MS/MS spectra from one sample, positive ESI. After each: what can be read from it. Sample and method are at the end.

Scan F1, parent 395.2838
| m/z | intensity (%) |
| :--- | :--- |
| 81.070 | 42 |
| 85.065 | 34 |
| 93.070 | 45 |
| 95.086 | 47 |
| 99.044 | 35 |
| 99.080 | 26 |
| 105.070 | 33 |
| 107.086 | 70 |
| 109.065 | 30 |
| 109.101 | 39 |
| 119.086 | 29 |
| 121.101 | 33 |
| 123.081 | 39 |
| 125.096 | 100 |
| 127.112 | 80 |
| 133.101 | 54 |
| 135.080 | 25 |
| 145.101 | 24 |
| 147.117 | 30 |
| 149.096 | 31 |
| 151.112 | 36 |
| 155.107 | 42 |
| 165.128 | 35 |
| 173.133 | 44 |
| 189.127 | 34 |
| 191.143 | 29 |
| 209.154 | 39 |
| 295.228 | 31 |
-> Formula candidates: C20H43O5S+, score 0.28. By mass alone: 173.133 C13H17+, 165.128 C11H17O+, 155.107 C9H15O2+, 151.112 C10H15O+, 149.096 C10H13O+, 147.117 C11H15+, 145.101 C11H13+, 135.080 C9H11O+, 133.101 C10H13+, 127.112 C8H15O+, 125.096 C8H13O+, 123.081 C8H11O+, 121.101 C9H13+, 119.086 C9H11+, 109.101 C8H13+, 109.065 C7H9O+, 107.086 C8H11+, 105.070 C8H9+, 99.080 C6H11O+, 99.044 C5H7O2+, 95.086 C7H11+, 93.070 C7H9+, 85.065 C5H9O+, 81.070 C6H9+. RT 274 s.

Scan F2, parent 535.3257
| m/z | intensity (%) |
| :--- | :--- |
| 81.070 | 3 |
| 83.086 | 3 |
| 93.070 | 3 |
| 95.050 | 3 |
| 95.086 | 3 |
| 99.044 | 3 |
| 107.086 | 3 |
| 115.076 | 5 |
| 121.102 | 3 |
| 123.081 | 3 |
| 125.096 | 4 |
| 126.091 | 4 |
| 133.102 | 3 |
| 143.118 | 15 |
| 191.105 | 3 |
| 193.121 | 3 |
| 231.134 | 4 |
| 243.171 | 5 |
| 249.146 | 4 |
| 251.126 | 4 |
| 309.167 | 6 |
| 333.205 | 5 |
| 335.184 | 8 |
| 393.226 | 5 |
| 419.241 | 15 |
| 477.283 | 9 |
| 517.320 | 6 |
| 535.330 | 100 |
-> By mass alone: 143.118 C7H15N2O+, 133.102 C10H13+, 126.091 C7H12NO+, 125.096 C8H13O+, 123.081 C8H11O+, 121.102 C9H13+, 115.076 C6H11O2+, 107.086 C8H11+, 99.044 C5H7O2+, 95.086 C7H11+, 95.050 C6H7O+, 93.070 C7H9+, 83.086 C6H11+, 81.070 C6H9+. RT 275 s.

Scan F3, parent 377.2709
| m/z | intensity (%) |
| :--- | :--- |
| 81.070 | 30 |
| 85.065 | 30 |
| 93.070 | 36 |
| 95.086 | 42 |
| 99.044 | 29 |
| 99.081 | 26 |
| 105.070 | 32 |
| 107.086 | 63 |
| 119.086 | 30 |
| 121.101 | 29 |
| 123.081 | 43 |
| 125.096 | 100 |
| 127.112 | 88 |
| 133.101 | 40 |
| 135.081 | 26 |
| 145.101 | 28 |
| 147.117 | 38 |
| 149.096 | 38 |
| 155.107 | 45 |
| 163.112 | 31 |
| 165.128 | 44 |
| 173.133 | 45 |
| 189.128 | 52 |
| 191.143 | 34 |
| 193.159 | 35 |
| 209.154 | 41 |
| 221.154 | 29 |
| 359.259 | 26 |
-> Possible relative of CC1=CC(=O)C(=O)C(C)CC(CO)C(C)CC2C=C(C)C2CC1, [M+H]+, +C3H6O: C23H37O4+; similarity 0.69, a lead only. By mass alone: 173.133 C13H17+, 165.128 C11H17O+, 163.112 C11H15O+, 155.107 C9H15O2+, 149.096 C10H13O+, 147.117 C11H15+, 145.101 C11H13+, 135.081 C9H11O+, 133.101 C10H13+, 127.112 C8H15O+, 125.096 C8H13O+, 123.081 C8H11O+, 121.101 C9H13+, 119.086 C9H11+, 107.086 C8H11+, 105.070 C8H9+, 99.081 C6H11O+, 99.044 C5H7O2+, 95.086 C7H11+, 93.070 C7H9+, 85.065 C5H9O+, 81.070 C6H9+. RT 275 s.

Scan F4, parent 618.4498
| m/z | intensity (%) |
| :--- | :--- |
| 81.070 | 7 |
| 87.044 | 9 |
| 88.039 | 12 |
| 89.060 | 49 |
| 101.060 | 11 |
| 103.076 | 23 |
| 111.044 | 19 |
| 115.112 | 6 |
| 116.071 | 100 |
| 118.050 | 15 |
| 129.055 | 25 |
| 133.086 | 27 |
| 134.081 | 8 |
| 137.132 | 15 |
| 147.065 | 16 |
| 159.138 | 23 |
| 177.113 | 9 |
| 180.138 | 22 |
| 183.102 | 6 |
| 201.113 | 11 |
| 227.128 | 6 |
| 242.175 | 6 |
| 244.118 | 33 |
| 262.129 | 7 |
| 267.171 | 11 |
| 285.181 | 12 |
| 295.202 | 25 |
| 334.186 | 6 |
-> By mass alone: 159.138 C9H19O2+, 147.065 C6H11O4+, 137.132 C10H17+, 134.081 C5H12NO3+, 133.086 C6H13O3+, 129.055 C6H9O3+, 118.050 C4H8NO3+, 116.071 C5H10NO2+, 115.112 C7H15O+, 111.044 C6H7O2+, 103.076 C5H11O2+, 101.060 C5H9O2+, 89.060 C4H9O2+, 88.039 C3H6NO2+, 87.044 C4H7O2+, 81.070 C6H9+. Often a marker: 133.086 (polyethylene glycol unit), 89.060 (polyethylene glycol unit); isomers are possible. RT 275 s.

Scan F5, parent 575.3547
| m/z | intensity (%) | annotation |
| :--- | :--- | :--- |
| 81.070 | 9 | C6H9+ |
| 83.049 | 9 | C5H7O+ |
| 88.040 | 15 | C3H6NO2+ |
| 89.060 | 13 | C4H9O2+ |
| 95.086 | 8 | C7H11+ |
| 101.060 | 38 | C5H9O2+ |
| 107.086 | 7 | C8H11+ |
| 111.044 | 66 | C6H7O2+ |
| 116.071 | 7 | C5H10NO2+ |
| 118.050 | 13 | C4H8NO3+ |
| 129.055 | 100 | C6H9O3+ |
| 137.133 | 35 | C10H17+ |
| 147.065 | 90 | C6H11O4+ |
| 155.070 | 8 | C8H11O3+ |
| 173.081 | 16 | C8H13O4+ |
| 180.139 | 25 | C11H18NO+ |
| 201.112 | 15 | C10H17O4+ |
| 224.165 | 9 | C13H22NO2+ |
| 242.176 | 8 | C13H24NO3+ |
| 245.139 | 11 | C12H21O5+ |
| 267.171 | 14 | C14H23N2O3+ |
| 281.187 | 7 | C15H25N2O3+ |
| 285.181 | 7 | C14H25N2O4+ |
| 291.180 | 7 | C14H27O6+ |
| 295.202 | 83 | C16H27N2O3+ |
| 357.238 | 8 | C18H33N2O5+ |
| 513.323 | 8 |  |
| 557.348 | 13 |  |
-> Ion C28H51N2O10+, likely [M+H]+ of C28H50N2O10; structure open. (p = 0.79). RT 276 s.

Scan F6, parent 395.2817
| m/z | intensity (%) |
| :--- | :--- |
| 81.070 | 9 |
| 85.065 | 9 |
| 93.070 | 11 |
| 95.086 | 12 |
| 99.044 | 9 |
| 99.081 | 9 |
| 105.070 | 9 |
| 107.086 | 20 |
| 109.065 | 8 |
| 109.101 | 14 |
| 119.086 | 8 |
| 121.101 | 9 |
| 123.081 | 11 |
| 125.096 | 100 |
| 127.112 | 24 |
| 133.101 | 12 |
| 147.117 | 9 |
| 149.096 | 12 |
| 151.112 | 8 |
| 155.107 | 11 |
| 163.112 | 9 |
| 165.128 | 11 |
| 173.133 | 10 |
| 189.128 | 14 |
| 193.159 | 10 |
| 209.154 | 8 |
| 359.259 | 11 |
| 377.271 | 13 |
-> Formula candidates: C24H35N4O+, score 0.15. Precursor loses H2O to 377.271. By mass alone: 173.133 C13H17+, 165.128 C11H17O+, 163.112 C11H15O+, 155.107 C9H15O2+, 151.112 C10H15O+, 149.096 C10H13O+, 147.117 C11H15+, 133.101 C10H13+, 127.112 C8H15O+, 125.096 C8H13O+, 123.081 C8H11O+, 121.101 C9H13+, 119.086 C9H11+, 109.101 C8H13+, 109.065 C7H9O+, 107.086 C8H11+, 105.070 C8H9+, 99.081 C6H11O+, 99.044 C5H7O2+, 95.086 C7H11+, 93.070 C7H9+, 85.065 C5H9O+, 81.070 C6H9+. RT 276 s.

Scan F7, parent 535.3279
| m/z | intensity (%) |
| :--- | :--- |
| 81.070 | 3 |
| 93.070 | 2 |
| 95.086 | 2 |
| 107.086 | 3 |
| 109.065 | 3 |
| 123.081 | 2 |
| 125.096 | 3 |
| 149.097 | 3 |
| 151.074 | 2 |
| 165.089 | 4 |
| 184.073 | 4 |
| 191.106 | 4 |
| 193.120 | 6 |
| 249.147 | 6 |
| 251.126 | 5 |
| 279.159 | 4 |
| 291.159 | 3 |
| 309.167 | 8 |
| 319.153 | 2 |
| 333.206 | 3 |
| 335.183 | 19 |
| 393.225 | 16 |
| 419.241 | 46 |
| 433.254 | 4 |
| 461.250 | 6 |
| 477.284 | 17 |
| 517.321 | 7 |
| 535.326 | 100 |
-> By mass alone: 125.096 C8H13O+, 123.081 C8H11O+, 109.065 C7H9O+, 107.086 C8H11+, 95.086 C7H11+, 81.070 C6H9+. RT 279 s.

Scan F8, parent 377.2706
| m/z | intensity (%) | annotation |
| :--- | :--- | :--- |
| 81.070 | 49 | C6H9+ |
| 85.065 | 41 | C5H9O+ |
| 93.070 | 76 | C7H9+ |
| 95.086 | 60 | C7H11+ |
| 99.044 | 47 | C5H7O2+ |
| 105.070 | 53 | C8H9+ |
| 107.086 | 96 | C8H11+ |
| 109.065 | 46 | C7H9O+ |
| 109.101 | 57 | C8H13+ |
| 119.086 | 66 | C9H11+ |
| 121.101 | 60 | C9H13+ |
| 123.080 | 67 | C8H11O+ |
| 125.096 | 99 | C8H13O+ |
| 127.112 | 100 | C8H15O+ |
| 131.086 | 40 | C10H11+ |
| 133.101 | 60 | C10H13+ |
| 135.080 | 42 | C9H11O+ |
| 145.101 | 54 | C11H13+ |
| 147.117 | 64 | C11H15+ |
| 149.096 | 61 | C10H13O+ |
| 151.112 | 42 | C10H15O+ |
| 155.107 | 52 | C9H15O2+ |
| 163.112 | 53 | C11H15O+ |
| 165.128 | 48 | C11H17O+ |
| 171.117 | 37 | C13H15+ |
| 173.133 | 38 | C13H17+ |
| 189.128 | 72 | C13H17O+ |
| 359.259 | 46 | C23H35O3+ |
-> Best ion formula, uncertain: C23H37O4+. This scan alone may not settle the call. (p = 0.62). RT 280 s.

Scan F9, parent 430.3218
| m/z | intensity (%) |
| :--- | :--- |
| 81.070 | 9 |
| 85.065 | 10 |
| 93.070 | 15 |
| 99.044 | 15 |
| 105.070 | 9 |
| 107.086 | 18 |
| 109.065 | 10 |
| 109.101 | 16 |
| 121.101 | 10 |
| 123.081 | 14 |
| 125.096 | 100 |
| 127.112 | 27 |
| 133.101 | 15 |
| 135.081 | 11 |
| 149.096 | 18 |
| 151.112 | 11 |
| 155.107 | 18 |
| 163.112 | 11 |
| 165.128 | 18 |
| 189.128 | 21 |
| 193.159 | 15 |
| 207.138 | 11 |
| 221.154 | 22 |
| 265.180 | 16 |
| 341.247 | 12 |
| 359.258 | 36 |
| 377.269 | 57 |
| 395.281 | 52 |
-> By mass alone: 165.128 C11H17O+, 163.112 C11H15O+, 155.107 C9H15O2+, 151.112 C10H15O+, 149.096 C10H13O+, 135.081 C9H11O+, 133.101 C10H13+, 127.112 C8H15O+, 125.096 C8H13O+, 123.081 C8H11O+, 121.101 C9H13+, 109.101 C8H13+, 109.065 C7H9O+, 107.086 C8H11+, 105.070 C8H9+, 99.044 C5H7O2+, 93.070 C7H9+, 85.065 C5H9O+, 81.070 C6H9+. RT 281 s.

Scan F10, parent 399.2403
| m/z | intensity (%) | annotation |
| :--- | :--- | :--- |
| 79.055 | 10 | C6H7+ |
| 81.070 | 23 | C6H9+ |
| 83.050 | 5 | C5H7O+ |
| 83.086 | 27 | C6H11+ |
| 85.065 | 6 | C5H9O+ |
| 91.054 | 10 | C7H7+ |
| 93.070 | 15 | C7H9+ |
| 95.086 | 13 | C7H11+ |
| 97.065 | 5 | C6H9O+ |
| 97.101 | 73 | C7H13+ |
| 105.070 | 4 | C8H9+ |
| 107.086 | 22 | C8H11+ |
| 109.101 | 100 | C8H13+ |
| 111.081 | 9 | C7H11O+ |
| 119.086 | 11 | C9H11+ |
| 121.102 | 5 | C9H13+ |
| 123.081 | 4 | C8H11O+ |
| 125.096 | 70 | C8H13O+ |
| 135.081 | 9 | C9H11O+ |
| 137.096 | 8 | C9H13O+ |
| 153.091 | 6 | C9H13O2+ |
| 155.107 | 7 | C9H15O2+ |
| 171.101 | 9 | C9H15O3+ |
| 173.118 | 13 | C9H17O3+ |
| 189.112 | 35 | C9H17O4+ |
| 227.128 | 22 | C12H19O4+ |
| 399.241 | 48 | C21H35O7+ (precursor) |
-> Ion C21H35O7+, likely [M+H]+ of C21H34O7; structure open. (p = 0.73). RT 281 s.

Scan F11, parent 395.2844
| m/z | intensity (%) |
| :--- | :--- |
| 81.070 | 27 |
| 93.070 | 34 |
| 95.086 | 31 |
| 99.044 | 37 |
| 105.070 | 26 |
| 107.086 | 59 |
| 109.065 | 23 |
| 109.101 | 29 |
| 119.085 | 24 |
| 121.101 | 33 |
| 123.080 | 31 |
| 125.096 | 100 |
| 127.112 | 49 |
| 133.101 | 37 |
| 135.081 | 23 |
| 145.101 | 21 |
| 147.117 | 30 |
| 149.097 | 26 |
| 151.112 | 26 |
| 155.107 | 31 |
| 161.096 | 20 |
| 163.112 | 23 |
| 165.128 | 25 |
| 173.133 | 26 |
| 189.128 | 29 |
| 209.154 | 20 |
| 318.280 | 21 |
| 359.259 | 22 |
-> By mass alone: 173.133 C13H17+, 165.128 C11H17O+, 163.112 C11H15O+, 155.107 C9H15O2+, 151.112 C10H15O+, 149.097 C10H13O+, 147.117 C11H15+, 145.101 C11H13+, 135.081 C9H11O+, 133.101 C10H13+, 127.112 C8H15O+, 125.096 C8H13O+, 123.080 C8H11O+, 121.101 C9H13+, 119.085 C9H11+, 109.101 C8H13+, 109.065 C7H9O+, 107.086 C8H11+, 105.070 C8H9+, 99.044 C5H7O2+, 95.086 C7H11+, 93.070 C7H9+, 81.070 C6H9+. RT 281 s.

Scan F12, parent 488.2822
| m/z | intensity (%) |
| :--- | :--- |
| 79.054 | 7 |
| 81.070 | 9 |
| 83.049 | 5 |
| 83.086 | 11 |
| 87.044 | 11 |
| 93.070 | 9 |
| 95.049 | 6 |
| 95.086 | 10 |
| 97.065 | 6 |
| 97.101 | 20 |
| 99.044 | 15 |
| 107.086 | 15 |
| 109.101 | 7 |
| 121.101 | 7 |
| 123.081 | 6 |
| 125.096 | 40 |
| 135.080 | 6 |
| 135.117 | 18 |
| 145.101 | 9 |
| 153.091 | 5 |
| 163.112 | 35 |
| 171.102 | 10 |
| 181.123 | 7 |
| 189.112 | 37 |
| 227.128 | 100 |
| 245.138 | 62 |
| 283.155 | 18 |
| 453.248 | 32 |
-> By mass alone: 171.102 C9H15O3+, 163.112 C11H15O+, 145.101 C11H13+, 135.117 C10H15+, 135.080 C9H11O+, 125.096 C8H13O+, 123.081 C8H11O+, 121.101 C9H13+, 109.101 C8H13+, 107.086 C8H11+, 99.044 C5H7O2+, 97.101 C7H13+, 97.065 C6H9O+, 95.086 C7H11+, 95.049 C6H7O+, 93.070 C7H9+, 87.044 C4H7O2+, 83.086 C6H11+, 83.049 C5H7O+, 81.070 C6H9+, 79.054 C6H7+. RT 282 s.

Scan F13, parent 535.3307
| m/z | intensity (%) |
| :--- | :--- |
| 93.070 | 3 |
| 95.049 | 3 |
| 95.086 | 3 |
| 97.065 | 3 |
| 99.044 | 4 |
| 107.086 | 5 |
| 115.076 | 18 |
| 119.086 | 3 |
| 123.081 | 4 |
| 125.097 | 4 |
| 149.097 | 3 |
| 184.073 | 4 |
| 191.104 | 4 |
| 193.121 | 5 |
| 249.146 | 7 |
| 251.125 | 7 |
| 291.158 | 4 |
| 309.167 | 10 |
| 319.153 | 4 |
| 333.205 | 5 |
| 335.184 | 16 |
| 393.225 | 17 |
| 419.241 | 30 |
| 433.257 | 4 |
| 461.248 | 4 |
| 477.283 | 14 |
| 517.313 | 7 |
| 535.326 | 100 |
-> By mass alone: 149.097 C10H13O+, 125.097 C8H13O+, 123.081 C8H11O+, 119.086 C9H11+, 115.076 C6H11O2+, 107.086 C8H11+, 99.044 C5H7O2+, 97.065 C6H9O+, 95.086 C7H11+, 95.049 C6H7O+, 93.070 C7H9+. RT 282 s.

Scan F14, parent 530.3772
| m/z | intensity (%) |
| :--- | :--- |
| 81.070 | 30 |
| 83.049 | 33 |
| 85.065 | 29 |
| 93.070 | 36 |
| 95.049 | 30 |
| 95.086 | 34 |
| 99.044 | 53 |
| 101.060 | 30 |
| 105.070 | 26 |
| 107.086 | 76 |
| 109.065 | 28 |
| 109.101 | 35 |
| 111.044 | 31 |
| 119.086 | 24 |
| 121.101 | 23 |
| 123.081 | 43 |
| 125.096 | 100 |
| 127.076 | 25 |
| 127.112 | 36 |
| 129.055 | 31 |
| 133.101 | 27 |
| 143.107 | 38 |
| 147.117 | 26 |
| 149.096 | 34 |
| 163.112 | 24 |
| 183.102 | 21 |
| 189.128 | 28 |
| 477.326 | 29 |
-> By mass alone: 163.112 C11H15O+, 149.096 C10H13O+, 147.117 C11H15+, 143.107 C8H15O2+, 133.101 C10H13+, 129.055 C6H9O3+, 127.112 C8H15O+, 127.076 C7H11O2+, 125.096 C8H13O+, 123.081 C8H11O+, 121.101 C9H13+, 119.086 C9H11+, 111.044 C6H7O2+, 109.101 C8H13+, 109.065 C7H9O+, 107.086 C8H11+, 105.070 C8H9+, 101.060 C5H9O2+, 99.044 C5H7O2+, 95.086 C7H11+, 95.049 C6H7O+, 93.070 C7H9+, 85.065 C5H9O+, 83.049 C5H7O+, 81.070 C6H9+. RT 282 s.

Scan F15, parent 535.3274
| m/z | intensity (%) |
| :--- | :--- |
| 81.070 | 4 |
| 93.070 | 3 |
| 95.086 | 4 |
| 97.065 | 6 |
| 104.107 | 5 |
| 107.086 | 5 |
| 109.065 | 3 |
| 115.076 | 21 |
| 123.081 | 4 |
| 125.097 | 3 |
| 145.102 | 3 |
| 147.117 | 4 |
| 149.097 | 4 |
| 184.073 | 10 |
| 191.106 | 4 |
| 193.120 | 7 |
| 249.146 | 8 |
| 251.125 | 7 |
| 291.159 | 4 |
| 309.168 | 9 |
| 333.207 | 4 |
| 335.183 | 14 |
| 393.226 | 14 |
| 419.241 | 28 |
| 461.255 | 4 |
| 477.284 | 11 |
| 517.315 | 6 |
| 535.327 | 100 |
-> By mass alone: 149.097 C10H13O+, 147.117 C11H15+, 145.102 C11H13+, 125.097 C8H13O+, 123.081 C8H11O+, 115.076 C6H11O2+, 109.065 C7H9O+, 107.086 C8H11+, 104.107 C5H14NO+, 97.065 C6H9O+, 95.086 C7H11+, 93.070 C7H9+, 81.070 C6H9+. Often a marker: 104.107 (choline); isomers are possible. RT 283 s.

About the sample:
Organism listed for the study: Homo sapiens
Instrument: Q Exactive
Run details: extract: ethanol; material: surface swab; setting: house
Data set: Homechem LCMS data
